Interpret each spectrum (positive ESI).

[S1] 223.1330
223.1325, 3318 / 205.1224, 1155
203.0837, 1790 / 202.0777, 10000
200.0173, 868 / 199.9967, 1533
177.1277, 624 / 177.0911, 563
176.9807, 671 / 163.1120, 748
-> Tentative composition C13H19O3+. This ion alone may not settle the call. Some main peaks are unassigned, so the spectrum may be mixed. Observed at 313 s.

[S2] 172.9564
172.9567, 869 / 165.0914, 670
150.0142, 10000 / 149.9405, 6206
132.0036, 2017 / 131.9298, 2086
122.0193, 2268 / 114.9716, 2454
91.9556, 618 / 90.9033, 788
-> Reads as inorganic or metal-containing ion. Observed at 317 s.

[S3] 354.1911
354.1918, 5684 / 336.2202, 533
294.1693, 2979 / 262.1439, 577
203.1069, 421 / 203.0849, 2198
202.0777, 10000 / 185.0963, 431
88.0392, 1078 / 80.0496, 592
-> The ion is C18H28NO6+. This scan alone may not settle the call. Some main peaks are unassigned, so the spectrum may be mixed. Observed at 318 s.

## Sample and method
Listed for the study as a whole: Synechococcus, environmental samples
Instrument: Orbitrap Exploris 480
Material: algal extract only
Method: Pos mode, MS2, Orbitrap Exploris 480, C18
Dataset: DOM Interlab Ring Trial LCMS - Lab 26
